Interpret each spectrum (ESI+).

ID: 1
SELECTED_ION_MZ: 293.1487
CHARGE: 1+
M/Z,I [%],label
84.0809,100,C5H10N+
85.0842,6,
120.0808,21,C8H10N+ loss of C7H11NO4
293.1490,21,precursor
END
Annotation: Tentative composition C15H21N2O4+. tR 0.5 min.

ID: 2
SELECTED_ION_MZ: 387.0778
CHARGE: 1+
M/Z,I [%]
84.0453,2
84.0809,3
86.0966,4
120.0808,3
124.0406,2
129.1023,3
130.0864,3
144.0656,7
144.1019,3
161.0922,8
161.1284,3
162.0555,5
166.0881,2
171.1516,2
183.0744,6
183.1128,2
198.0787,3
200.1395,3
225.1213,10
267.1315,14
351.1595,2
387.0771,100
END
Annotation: Low-mass fragments fit 144.0656 C6H10NO3+, 120.0808 C8H10N+, 86.0966 C5H12N+, 84.0809 C5H10N+, 84.0453 C4H6NO+. tR 0.6 min.

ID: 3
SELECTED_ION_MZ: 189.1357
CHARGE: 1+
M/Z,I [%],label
75.0556,7,C2H7N2O+ loss of C5H10N2O
84.0445,4,
85.0285,5,C4H5O2+ loss of C3H12N4
86.0965,51,C5H12N+ loss of C2H5N3O2
87.0997,3,
103.0544,4,
105.9630,6,
107.0490,3,
112.0871,11,C5H10N3+ loss of C2H7NO2
116.9663,9,
120.0808,14,
130.0863,100,C6H12NO2+ loss of CH5N3
131.0490,4,
131.0900,9,
132.1020,21,C6H14NO2+ loss of CH3N3
139.9822,14,
143.1180,31,
144.1217,4,
157.1083,4,
167.9769,27,
172.1081,33,C7H14N3O2+ loss of NH3
189.1348,80,precursor
END
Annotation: C7H17N4O2+; most likely C7H16N4O2 as [M+H]+. No structure assigned. tR 0.6 min.

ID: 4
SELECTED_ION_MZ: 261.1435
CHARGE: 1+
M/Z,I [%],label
83.0605,8,C4H7N2+ loss of C7H14O5
84.0445,25,C4H6NO+ loss of C7H15NO4
86.0965,28,C5H12N+ loss of C6H9NO5
102.0549,16,C4H8NO2+ loss of C7H13NO3
129.0657,3,
132.1019,11,C6H14NO2+ loss of C5H7NO3
144.0655,49,C6H10NO3+ loss of C5H11NO2
145.0691,4,
147.0764,27,C5H11N2O3+ loss of C6H10O2
148.0805,3,
162.0761,100,C6H12NO4+ loss of C5H9NO
163.0796,8,
183.1128,7,C9H15N2O2+ loss of C2H6O3
197.1284,16,C10H17N2O2+ loss of CH2O2 + H2O
198.1316,4,
242.1497,15,
243.1334,11,C11H19N2O4+ loss of H2O
243.1538,4,
244.1357,3,
261.1439,13,precursor
END
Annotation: Tentative composition C11H21N2O5+. tR 0.6 min.

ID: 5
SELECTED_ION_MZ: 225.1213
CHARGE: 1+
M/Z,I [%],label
84.0445,54,C4H6NO+ loss of C5H12NNaO2
84.0819,3,
85.0295,5,C4H5O2+ loss of C5H13N2NaO
86.0965,8,C5H12N+ loss of C4H6NNaO3
93.0708,4,
104.9926,6,
116.0707,100,C5H10NO2+ loss of C4H8NNaO
120.0808,16,C8H10N+ loss of CH8NNaO3
121.0841,19,
130.0877,3,
155.0595,7,
165.0442,13,
165.0565,6,
170.0835,5,
180.0681,5,
181.0970,18,
183.0657,6,
184.9729,4,
189.1375,6,
208.0612,12,
209.0922,14,
225.1209,52,precursor
END
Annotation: Tentative composition C9H18N2NaO3+. This ion alone may not settle the call. tR 0.6 min.

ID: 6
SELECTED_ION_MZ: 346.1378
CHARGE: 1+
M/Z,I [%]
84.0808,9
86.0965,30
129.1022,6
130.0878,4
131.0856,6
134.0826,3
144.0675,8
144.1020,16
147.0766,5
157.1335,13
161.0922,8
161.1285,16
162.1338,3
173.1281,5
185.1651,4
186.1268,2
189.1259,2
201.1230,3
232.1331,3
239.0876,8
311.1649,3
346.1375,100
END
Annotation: Low-mass fragments fit 131.0856 C10H11+, 86.0965 C5H12N+, 84.0808 C5H10N+. tR 0.6 min.

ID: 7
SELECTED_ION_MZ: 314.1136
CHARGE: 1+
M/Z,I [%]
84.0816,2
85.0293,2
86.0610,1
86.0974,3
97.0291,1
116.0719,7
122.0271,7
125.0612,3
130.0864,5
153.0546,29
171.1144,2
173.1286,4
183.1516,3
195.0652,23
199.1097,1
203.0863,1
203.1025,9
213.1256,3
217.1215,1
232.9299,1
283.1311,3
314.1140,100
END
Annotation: Low-mass fragments fit 86.0974 C5H12N+, 85.0293 C4H5O2+, 84.0816 C5H10N+. tR 0.6 min.

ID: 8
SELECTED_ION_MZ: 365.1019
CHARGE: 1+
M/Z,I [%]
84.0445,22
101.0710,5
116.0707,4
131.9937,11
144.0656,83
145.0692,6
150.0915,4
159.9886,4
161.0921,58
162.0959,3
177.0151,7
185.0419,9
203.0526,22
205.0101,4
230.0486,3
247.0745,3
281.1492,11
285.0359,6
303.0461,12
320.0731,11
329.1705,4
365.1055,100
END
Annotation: Low-mass fragments fit 144.0656 C6H10NO3+, 101.0710 C4H9N2O+, 84.0445 C4H6NO+. Tentative formulas, best first: C13H21N2O8S+ (score 0.09, explains 78%). tR 0.6 min.

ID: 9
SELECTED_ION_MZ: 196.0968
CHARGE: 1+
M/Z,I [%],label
91.0542,8,C7H7+ loss of C3H7NO3
119.0492,18,C8H7O+ loss of C2H7NO2
122.0600,5,C7H8NO+ loss of C3H6O2
123.0440,4,C7H7O2+ loss of C3H7NO
136.0757,100,C8H10NO+ loss of C2H4O2
137.0597,49,C8H9O2+ loss of C2H5NO
137.0785,10,
138.0630,4,
139.0628,5,
140.0706,25,C7H10NO2+ loss of C3H4O
147.0441,12,C9H7O2+ loss of CH7NO
150.0550,40,C8H8NO2+ loss of C2H6O
151.0585,4,
178.0498,54,
179.0534,7,
179.0702,26,C10H11O3+ loss of NH3
180.0741,4,
196.0966,5,precursor
END
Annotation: Likely Tyrosine methyl ester, COC(=O)C(N)Cc1ccc(O)cc1 or a close isomer (C10H13NO3, [M+H]+). tR 0.6 min.
Candidates for C10H13NO3 [M+H]+, with the chance of each: Tyrosine methyl ester, COC(=O)C(N)Cc1ccc(O)cc1 (49%); none of these (51%)

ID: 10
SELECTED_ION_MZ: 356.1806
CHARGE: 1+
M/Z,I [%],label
85.0285,6,C4H5O2+
86.0966,4,C5H12N+
97.0294,3,
105.0184,6,C3H5O4+
109.0294,3,
127.0390,9,C6H7O3+
147.0765,7,C5H11N2O3+
169.0998,3,
183.1518,3,
231.0535,3,
244.1289,14,C10H18N3O4+ loss of C4H9NaO2
255.1313,19,C10H20N2NaO4+ loss of C4H7NO2
258.1444,4,
268.1268,7,C10H19N3NaO4+ loss of C4H8O2
294.1423,8,C12H21N3NaO4+ loss of C2H6O2
312.1188,3,C11H19N3NaO6+ loss of C3H8
312.1524,75,C12H23N3NaO5+ loss of C2H4O
313.1555,14,
338.1748,2,
356.1795,100,precursor
END
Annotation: Tentative composition C14H27N3NaO6+. This scan alone may not settle the call. tR 0.7 min.

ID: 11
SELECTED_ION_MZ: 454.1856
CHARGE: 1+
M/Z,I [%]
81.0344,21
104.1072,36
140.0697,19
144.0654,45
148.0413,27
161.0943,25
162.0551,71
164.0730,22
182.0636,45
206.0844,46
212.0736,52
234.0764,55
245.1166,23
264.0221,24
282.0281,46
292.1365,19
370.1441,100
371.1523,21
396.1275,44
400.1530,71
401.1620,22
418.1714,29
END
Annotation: Neutral losses: 3 H2O to 400.1530. Low-mass fragments fit 144.0654 C6H10NO3+, 104.1072 C5H14NO+, 81.0344 C5H5O+. tR 0.7 min.

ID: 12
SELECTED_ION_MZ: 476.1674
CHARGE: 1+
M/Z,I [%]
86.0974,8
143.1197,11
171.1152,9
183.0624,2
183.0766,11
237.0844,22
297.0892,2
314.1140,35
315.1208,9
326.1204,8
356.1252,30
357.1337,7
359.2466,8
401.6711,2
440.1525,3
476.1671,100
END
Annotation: Neutral losses: C6H10O5 to 314.1140. Low-mass fragments fit 86.0974 C5H12N+. tR 0.7 min.

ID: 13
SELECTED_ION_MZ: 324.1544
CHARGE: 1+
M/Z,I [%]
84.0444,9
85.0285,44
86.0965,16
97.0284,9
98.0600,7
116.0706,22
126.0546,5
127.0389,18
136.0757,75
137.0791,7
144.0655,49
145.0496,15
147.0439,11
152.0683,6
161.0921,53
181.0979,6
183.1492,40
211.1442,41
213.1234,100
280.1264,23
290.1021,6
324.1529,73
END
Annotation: Tentative formulas, best first: C15H22N3O5+ (score 0.88, explains 92%). If right, neutral C15H21N3O5, [M+H]+. Assuming C15H22N3O5+: peaks explained: 213.1234 C10H17N2O3+, 211.1442 C11H19N2O2+, 183.1492 C10H19N2O+, 181.0979 C9H13N2O2+, 161.0921 C6H13N2O3+, 147.0439 C9H7O2+, 145.0496 C6H9O4+, 144.0655 C6H10NO3+, 136.0757 C8H10NO+, 127.0389 C6H7O3+, 126.0546 C6H8NO2+, 116.0706 C5H10NO2+, 98.0600 C5H8NO+, 97.0284 C5H5O2+, 86.0965 C5H12N+, 85.0285 C4H5O2+, 84.0444 C4H6NO+. tR 0.7 min.

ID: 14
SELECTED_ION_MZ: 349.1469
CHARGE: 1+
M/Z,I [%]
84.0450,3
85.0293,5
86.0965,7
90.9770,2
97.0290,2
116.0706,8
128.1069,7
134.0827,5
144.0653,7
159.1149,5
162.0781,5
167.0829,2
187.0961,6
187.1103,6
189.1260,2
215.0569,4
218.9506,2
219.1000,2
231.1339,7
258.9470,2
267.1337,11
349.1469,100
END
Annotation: Neutral losses: C6H10O5 to 187.0961. Low-mass fragments fit 144.0653 C6H10NO3+, 116.0706 C5H10NO2+, 97.0290 C5H5O2+, 86.0965 C5H12N+, 85.0293 C4H5O2+, 84.0450 C4H6NO+. tR 0.7 min.

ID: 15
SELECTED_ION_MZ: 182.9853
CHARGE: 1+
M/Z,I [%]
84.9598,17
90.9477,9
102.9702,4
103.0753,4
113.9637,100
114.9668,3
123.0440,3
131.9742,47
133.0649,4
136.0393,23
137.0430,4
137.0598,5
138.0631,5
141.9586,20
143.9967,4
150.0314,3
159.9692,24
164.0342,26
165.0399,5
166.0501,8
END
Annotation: Likely inorganic or metal-containing ion. tR 0.7 min.

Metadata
Organism or sample type: Zea mays
Mass spectrometer: Q-Exactive
Preparation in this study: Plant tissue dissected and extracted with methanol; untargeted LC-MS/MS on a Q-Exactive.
Material: corn plant tissue
Extract: methanol
Treatment: untreated control
Title: Corn-Bacillus Interaction V
Accession: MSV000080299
